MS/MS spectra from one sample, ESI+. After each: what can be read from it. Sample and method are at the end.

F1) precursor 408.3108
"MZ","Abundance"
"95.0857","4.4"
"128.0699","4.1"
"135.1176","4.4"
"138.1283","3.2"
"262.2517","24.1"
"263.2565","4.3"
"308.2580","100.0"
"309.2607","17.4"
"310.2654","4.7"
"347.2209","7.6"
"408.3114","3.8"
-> Ion C24H42NO4+, likely [M+H]+ of C24H41NO4; structure open. Estimated probability 0.84. RT 375 s.
Fragment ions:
- 408.3114 = C24H42NO4+ (precursor)
- 308.2580 = C19H34NO2+
- 128.0699 = C6H10NO2+
- 95.0857 = C7H11+

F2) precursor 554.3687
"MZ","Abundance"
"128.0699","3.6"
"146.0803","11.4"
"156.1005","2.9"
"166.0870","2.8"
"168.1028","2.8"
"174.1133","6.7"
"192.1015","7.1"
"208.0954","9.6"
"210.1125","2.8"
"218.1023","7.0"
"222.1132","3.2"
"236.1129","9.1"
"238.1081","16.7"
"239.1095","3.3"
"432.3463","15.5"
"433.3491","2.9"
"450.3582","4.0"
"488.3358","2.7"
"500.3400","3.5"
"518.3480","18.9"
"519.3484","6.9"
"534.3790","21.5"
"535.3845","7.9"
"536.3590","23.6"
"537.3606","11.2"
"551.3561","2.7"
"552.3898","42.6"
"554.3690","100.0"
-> Best ion formula, uncertain: C30H52NO8+. Estimated probability 0.63. RT 376 s.
Fragment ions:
- 554.3690 = C30H52NO8+ (precursor)
- 536.3590 = C30H50NO7+ (loss of H2O)
- 518.3480 = C30H48NO6+ (loss of 2 H2O)
- 450.3582 = C27H48NO4+
- 432.3463 = C27H46NO3+
- 238.1081 = C12H16NO4+
- 236.1129 = C9H18NO6+
- 222.1132 = C12H16NO3+
- 218.1023 = C9H16NO5+
- 210.1125 = C11H16NO3+
- 192.1015 = C11H14NO2+
- 174.1133 = C8H16NO3+
- 168.1028 = C9H14NO2+
- 166.0870 = C9H12NO2+
- 128.0699 = C6H10NO2+

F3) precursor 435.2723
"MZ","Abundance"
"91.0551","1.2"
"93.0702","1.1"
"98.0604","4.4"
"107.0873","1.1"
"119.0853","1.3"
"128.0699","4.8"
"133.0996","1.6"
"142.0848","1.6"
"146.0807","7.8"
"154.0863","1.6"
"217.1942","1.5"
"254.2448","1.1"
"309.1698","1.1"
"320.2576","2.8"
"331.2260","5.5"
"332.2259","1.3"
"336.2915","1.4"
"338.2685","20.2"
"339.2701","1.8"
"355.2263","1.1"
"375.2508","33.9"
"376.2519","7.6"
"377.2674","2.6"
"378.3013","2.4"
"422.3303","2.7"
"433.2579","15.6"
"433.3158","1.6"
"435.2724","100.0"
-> Best ion formula, uncertain: C23H40NaO6+. RT 372 s.

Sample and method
Source given for the study: food metagenome
MS platform: maXis
Material: avocado
Method: dilution 1x
Title: GFOP - subsets - Qemistree
